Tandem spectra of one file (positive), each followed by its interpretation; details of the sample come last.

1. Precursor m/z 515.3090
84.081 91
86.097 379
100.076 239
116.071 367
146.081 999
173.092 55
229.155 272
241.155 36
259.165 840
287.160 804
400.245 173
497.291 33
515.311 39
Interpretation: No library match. No formula scored well. Low-mass fragments fit 173.092 C7H13N2O3+, 146.081 C6H12NO3+, 116.071 C5H10NO2+, 100.076 C5H10NO+, 86.097 C5H12N+, 84.081 C5H10N+. Possible markers: 86.097 (leucine or isoleucine immonium). tR 4.1 min.

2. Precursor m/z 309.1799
79.055 12 C6H7+
81.071 16 C6H9+
84.081 16 C5H10N+
85.065 9 C5H9O+
86.097 15 C5H12N+
87.045 42 C4H7O2+
91.055 9 C7H7+
93.071 12 C7H9+
95.050 11 C6H7O+
95.086 15 C7H11+
99.045 13 C5H7O2+
105.070 11 C8H9+
107.086 9 C8H11+
113.097 8
120.081 8
121.102 8
133.101 9 C10H13+
136.076 45 C8H10NO+
137.060 8
146.118 11 C7H16NO2+
150.055 12 C8H8NO2+
167.082 10 C8H11N2O2+
175.086 15 C10H11N2O+
177.140 8 C11H17N2+
178.049 10 C9H8NO3+
191.107 10 C12H15O2+
193.098 29 C10H13N2O2+
223.144 152 C12H19N2O2+
237.147 10
239.103 208 C11H15N2O4+
250.084 32
263.175 9 C15H23N2O2+
273.186 10
291.132 13
291.203 11
309.182 999 C16H25N2O4+ precursor
Interpretation: Ion formula probably C16H25N2O4+. This scan alone may not settle the call. Confidence 0.63. tR 4.0 min.
Candidates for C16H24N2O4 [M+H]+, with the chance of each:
- COC(=O)C(CC(C)C)NC(=O)C(N)Cc1ccc(O)cc1 (in silico): 0.12
- not listed: 0.88

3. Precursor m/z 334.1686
81.071 53 C6H9+
84.081 179 C5H10N+
85.085 38
86.097 122 C5H12N+
88.113 75 C5H14N+
89.043 45 C4H9S+
93.071 44 C7H9+
95.086 47 C7H11+
99.045 70 C5H7O2+
105.070 111 C8H9+
107.086 41 C8H11+
109.102 38
116.071 86 C5H10NO2+
119.086 39
120.081 54 C8H10N+
130.050 44 C5H8NO3+
130.086 70 C6H12NO2+
133.032 347 C5H9O2S+
159.118 35
188.035 171
194.154 119 C12H20NO+
196.133 57
200.108 89 C13H14NO+
206.046 73
222.149 304 C13H20NO2+
229.122 56 C15H17O2+
240.160 999 C13H22NO3+
256.215 41
270.155 103
272.175 43
288.164 552 C14H26NO3S+
288.211 74
298.166 82 C15H24NO5+
298.225 35
316.178 146
334.169 681 C15H28NO5S+ precursor
Interpretation: Ion formula probably C15H28NO5S+. Confidence 0.62. tR 4.1 min.

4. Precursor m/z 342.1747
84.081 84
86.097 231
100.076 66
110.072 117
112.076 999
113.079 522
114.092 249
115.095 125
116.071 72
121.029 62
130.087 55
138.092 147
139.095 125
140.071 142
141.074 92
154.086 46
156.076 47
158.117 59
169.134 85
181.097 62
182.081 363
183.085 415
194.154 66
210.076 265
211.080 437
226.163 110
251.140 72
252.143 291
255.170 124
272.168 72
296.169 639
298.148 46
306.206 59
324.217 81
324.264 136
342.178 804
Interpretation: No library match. No formula scored well. Precursor loses CH2O2 to 296.169, C8H13NO5 to 139.095. Low-mass fragments fit 140.071 C7H10NO2+, 138.092 C8H12NO+, 130.087 C6H12NO2+, 116.071 C5H10NO2+, 114.092 C6H12NO+, 112.076 C6H10NO+, 100.076 C5H10NO+, 86.097 C5H12N+, 84.081 C5H10N+. Possible markers: 86.097 (leucine or isoleucine immonium). tR 4.1 min.

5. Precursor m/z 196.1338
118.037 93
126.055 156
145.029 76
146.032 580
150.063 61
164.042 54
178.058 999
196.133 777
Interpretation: Ion formula probably C11H18NO2+. This scan alone may not settle the call. Much of the strong signal is not assigned to this ion. tR 4.0 min.

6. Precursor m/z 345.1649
81.071 65 C6H9+
84.045 39
84.081 132 C5H10N+
86.097 715 C5H12N+
93.071 41 C7H9+
95.086 41 C7H11+
98.061 462 C5H8NO+
99.081 38
100.076 64 C5H10NO+
105.070 70 C8H9+
112.113 48 C7H14N+
116.071 188 C5H10NO2+
119.086 34
123.044 39
126.055 62 C6H8NO2+
128.035 90 C5H6NO3+
130.087 38
132.102 957 C6H14NO2+
144.066 433 C6H10NO3+
158.081 228 C7H12NO3+
158.118 82 C8H16NO2+
169.134 149 C9H17N2O+
183.150 66 C10H19N2O+
186.076 69 C8H12NO4+
200.128 118 C10H18NO3+
211.145 241 C11H19N2O2+
213.124 173 C10H17N2O3+
214.071 349 C9H12NO5+
215.139 58 C10H19N2O3+
257.150 999 C12H21N2O4+
259.129 320 C11H19N2O5+
291.196 50
303.155 534 C13H23N2O6+
317.171 48 C14H25N2O6+
327.094 68
327.201 48
Interpretation: Ion formula probably C15H25N2O7+. Confidence 0.53. tR 4.0 min.

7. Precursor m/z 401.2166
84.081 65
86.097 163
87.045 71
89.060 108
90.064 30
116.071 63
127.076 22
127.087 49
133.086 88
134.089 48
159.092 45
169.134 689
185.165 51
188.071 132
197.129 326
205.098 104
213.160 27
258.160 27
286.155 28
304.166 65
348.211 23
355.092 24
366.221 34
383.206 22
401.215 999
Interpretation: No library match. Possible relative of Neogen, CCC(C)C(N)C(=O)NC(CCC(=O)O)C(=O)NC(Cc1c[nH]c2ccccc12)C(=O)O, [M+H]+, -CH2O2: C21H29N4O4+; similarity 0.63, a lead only. No formula scored well. Low-mass fragments fit 169.134 C9H17N2O+, 159.092 C10H11N2+, 133.086 C6H13O3+, 127.087 C6H11N2O+, 116.071 C5H10NO2+, 89.060 C4H9O2+, 87.045 C4H7O2+, 86.097 C5H12N+, 84.081 C5H10N+. Possible markers: 89.060 (polyethylene glycol unit), 86.097 (leucine or isoleucine immonium). tR 4.0 min.

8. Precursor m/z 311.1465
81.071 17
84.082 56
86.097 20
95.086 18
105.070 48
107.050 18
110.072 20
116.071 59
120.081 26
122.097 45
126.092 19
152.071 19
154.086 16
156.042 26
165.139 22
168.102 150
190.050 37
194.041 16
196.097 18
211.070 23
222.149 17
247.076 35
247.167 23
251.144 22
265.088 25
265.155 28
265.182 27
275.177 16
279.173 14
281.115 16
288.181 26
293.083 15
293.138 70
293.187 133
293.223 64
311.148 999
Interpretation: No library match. No formula scored well. Low-mass fragments fit 165.139 C10H17N2+, 152.071 C8H10NO2+, 126.092 C7H12NO+, 122.097 C8H12N+, 120.081 C8H10N+, 116.071 C5H10NO2+, 107.050 C7H7O+, 105.070 C8H9+, 95.086 C7H11+, 86.097 C5H12N+, 84.082 C5H10N+, 81.071 C6H9+. Possible markers: 120.081 (phenylalanine immonium), 84.082 (lysine or pipecolate immonium). tR 4.1 min.

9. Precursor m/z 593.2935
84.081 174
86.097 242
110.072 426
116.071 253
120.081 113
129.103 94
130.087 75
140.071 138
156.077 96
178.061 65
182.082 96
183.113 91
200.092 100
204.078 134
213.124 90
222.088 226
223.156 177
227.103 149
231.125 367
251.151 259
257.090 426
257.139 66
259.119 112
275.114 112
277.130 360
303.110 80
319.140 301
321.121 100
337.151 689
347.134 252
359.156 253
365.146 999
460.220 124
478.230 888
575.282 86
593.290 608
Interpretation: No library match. Candidate ion formulas, none certain: C27H41N6O9+ (100% of fragment height). Low-mass fragments fit 130.087 C6H12NO2+, 129.103 C6H13N2O+, 120.081 C8H10N+, 116.071 C5H10NO2+, 110.072 C5H8N3+, 86.097 C5H12N+, 84.081 C5H10N+. Possible markers: 110.072 (histidine immonium), 86.097 (leucine or isoleucine immonium), 84.081 (lysine or pipecolate immonium). tR 4.0 min.

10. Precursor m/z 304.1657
127.087 46 C6H11N2O+
146.060 108 C9H8NO+
159.092 32
188.071 999 C11H10NO2+
205.097 667 C11H13N2O2+
304.165 97 C16H22N3O3+ precursor
Interpretation: Likely Val-trp, CC(C)C(N)C(=O)NC(Cc1c[nH]c2ccccc12)C(=O)O or a close isomer (C16H21N3O3, [M+H]+). Likely class: Carboxylic acids and derivatives. Confidence 0.90. tR 4.0 min.
Candidates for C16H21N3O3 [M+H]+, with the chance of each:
- Val-trp, CC(C)C(N)C(=O)NC(Cc1c[nH]c2ccccc12)C(=O)O: 0.42
- 2-(2-aminopentanoylamino)-3-(1H-indol-3-yl)propanoic acid, CCCC(N)C(=O)NC(Cc1c[nH]c2ccccc12)C(=O)O: 0.05
- NCCCCC(=O)NC(Cc1c[nH]c2ccccc12)C(=O)O (in silico): 0.03
- not listed: 0.50

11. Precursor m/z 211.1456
79.055 13 C6H7+
81.034 26 C5H5O+
81.071 18 C6H9+
83.050 13 C5H7O+
83.086 17 C6H11+
86.097 16 C5H12N+
91.055 24 C7H7+
93.070 14 C7H9+
95.050 17 C6H7O+
95.086 10
97.065 21 C6H9O+
105.070 18 C8H9+
107.086 11
109.065 10
119.086 20 C9H11+
121.102 13 C9H13+
123.056 303 C6H7N2O+
131.086 18 C10H11+
133.101 44 C10H13+
141.066 63 C6H9N2O2+
147.117 27
149.096 14 C10H13O+
151.087 11
151.112 17 C10H15O+
157.101 25
175.112 30
193.135 201 C11H17N2O+
211.144 999 C11H19N2O2+ precursor
Interpretation: C11H19N2O2+; most likely C11H18N2O2 as [M+H]+. No structure assigned. Confidence 0.75. tR 4.0 min.

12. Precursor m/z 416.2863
84.082 78
86.097 78
87.045 110 C4H7O2+
89.060 999 C4H9O2+
116.071 54
131.071 48 C6H11O3+
133.086 530 C6H13O3+
177.112 300 C8H17O4+
205.134 30
283.175 41 C12H27O7+
323.207 37
334.212 38
398.256 34
399.260 75 C18H39O9+
Interpretation: C18H42NO9+; most likely C18H38O9 as [M+NH4]+. No structure assigned. Likely class: Organooxygen compounds. Confidence 0.79. tR 4.1 min.
Candidates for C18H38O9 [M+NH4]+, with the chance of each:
- 3,6,9,12,15,18,21,24-octaoxahexacosan-1-ol, CCOCCOCCOCCOCCOCCOCCOCCOCCO: 0.23
- not listed: 0.77

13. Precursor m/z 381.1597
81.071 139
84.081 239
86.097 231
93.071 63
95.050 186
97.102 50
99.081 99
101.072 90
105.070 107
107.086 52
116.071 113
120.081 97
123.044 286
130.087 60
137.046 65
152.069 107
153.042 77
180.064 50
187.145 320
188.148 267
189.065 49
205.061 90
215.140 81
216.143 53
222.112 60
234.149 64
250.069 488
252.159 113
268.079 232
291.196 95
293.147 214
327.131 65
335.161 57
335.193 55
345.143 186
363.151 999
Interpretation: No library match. Candidate ion formulas, none certain: C17H25N4O4S+ (83% of fragment height). Precursor loses H2O to 363.151. Low-mass fragments fit 130.087 C6H12NO2+, 123.044 C7H7O2+, 120.081 C8H10N+, 116.071 C5H10NO2+, 107.086 C8H11+, 105.070 C8H9+, 101.072 C4H9N2O+, 99.081 C6H11O+, 97.102 C7H13+, 95.050 C6H7O+, 93.071 C7H9+, 86.097 C5H12N+, 84.081 C5H10N+, 81.071 C6H9+. Possible markers: 86.097 (leucine or isoleucine immonium), 84.081 (lysine or pipecolate immonium). tR 4.1 min.

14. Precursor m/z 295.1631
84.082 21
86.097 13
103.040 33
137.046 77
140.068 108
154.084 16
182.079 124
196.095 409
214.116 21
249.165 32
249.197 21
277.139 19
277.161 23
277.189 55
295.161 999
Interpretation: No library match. No formula scored well. Low-mass fragments fit 103.040 C4H7O3+, 84.082 C5H10N+. tR 4.0 min.

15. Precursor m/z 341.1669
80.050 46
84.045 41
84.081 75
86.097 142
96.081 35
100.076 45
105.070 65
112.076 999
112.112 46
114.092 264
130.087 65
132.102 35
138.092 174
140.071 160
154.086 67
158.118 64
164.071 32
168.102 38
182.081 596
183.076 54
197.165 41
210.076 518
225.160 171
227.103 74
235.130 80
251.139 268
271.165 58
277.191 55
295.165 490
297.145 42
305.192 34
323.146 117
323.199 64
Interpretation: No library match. No formula scored well. Low-mass fragments fit 158.118 C8H16NO2+, 140.071 C7H10NO2+, 138.092 C8H12NO+, 130.087 C6H12NO2+, 114.092 C6H12NO+, 112.076 C6H10NO+, 105.070 C8H9+, 86.097 C5H12N+, 84.081 C5H10N+. tR 4.1 min.

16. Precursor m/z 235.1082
147.092 115 C9H11N2+
161.108 33 C10H13N2+
173.071 36 C10H9N2O+
189.103 114 C11H13N2O+
191.082 495 C10H11N2O2+
217.097 706 C12H13N2O2+
235.108 999 C12H15N2O3+ precursor
Interpretation: Tentatively 4-(2-hydroxyethyl)-6,7-dimethyl-1H-quinoxaline-2,3-dione, Cc1cc2[nH]c(=O)c(=O)n(CCO)c2cc1C (C12H14N2O3, [M+H]+). Confidence 0.56. tR 4.0 min.
Candidates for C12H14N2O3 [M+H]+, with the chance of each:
- 4-(2-hydroxyethyl)-6,7-dimethyl-1H-quinoxaline-2,3-dione, Cc1cc2[nH]c(=O)c(=O)n(CCO)c2cc1C: 0.56
- not listed: 0.44

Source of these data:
Organism: Mus musculus
MS platform: Q Exactive
Study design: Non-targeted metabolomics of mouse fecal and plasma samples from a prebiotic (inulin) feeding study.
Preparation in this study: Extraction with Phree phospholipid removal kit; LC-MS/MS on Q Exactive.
Extract: Phree phospholipid removal kit
Treatment: inulin prebiotic
Material: feces
Data set: Plasma and Fecal Samples
Tags: metabolomics, plasma
Accession: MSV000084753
